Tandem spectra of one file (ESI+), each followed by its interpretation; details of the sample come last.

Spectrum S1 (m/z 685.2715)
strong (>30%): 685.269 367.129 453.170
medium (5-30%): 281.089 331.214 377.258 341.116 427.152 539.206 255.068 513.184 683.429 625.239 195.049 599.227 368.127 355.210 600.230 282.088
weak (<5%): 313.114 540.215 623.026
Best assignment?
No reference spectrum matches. Tentative formulas, best first: C26H46N4O15P+, score 0.10. tR 344 s.

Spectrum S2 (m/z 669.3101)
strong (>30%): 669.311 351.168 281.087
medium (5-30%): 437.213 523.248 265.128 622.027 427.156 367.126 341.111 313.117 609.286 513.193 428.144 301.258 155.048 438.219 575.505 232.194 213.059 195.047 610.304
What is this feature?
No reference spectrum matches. No confident formula. Neutral losses: C2H4O2 to 609.286, C6H10O4 to 523.248. tR 329 s.

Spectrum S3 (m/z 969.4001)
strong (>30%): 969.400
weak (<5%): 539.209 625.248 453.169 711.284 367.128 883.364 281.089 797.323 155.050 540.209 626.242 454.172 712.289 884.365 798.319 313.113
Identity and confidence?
C44H66NaO22+; most likely C44H66O22 as [M+Na]+. No structure assigned. (p = 0.76). tR 326 s.
Peak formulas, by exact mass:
- 155.050 C11H7O+
- 313.113 C11H21O10+
- 539.209 C24H36NaO12+
- 798.319 C34H54O21+•
- 883.364 C42H59O20+ (loss of C2H7NaO2)
- 969.400 C44H66NaO22+ (precursor)
Chance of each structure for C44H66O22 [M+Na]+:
- CC1CC(=O)OC(C)CC(=O)OC(C)CC(=O)OC(C)CC(=O)OC(C)CC(=O)OC(C)CC(=O)OC(C)CC(=O)OC(C)CC(=O)OC(C)CC(=O)OC(C)CC(=O)OC(C)CC(=O)O1 (in silico) 0.18
- something else 0.82

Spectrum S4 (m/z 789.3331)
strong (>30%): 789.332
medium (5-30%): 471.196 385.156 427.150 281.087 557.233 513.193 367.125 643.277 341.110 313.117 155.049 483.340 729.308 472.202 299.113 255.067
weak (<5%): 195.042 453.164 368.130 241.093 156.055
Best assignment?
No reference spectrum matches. No confident formula. Neutral losses: C2H4O2 to 729.308. Fragments with one fitting formula: 156.055 C9H6N3+. tR 330 s.

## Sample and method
Organism listed for the study: Several mushrooms species
MS platform: impact HD
Sample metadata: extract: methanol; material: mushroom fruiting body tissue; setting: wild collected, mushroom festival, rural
Title: Mount Pisgah Mushrooms 2019 Samples
Tags: Mushrooms, Mount Pisgah
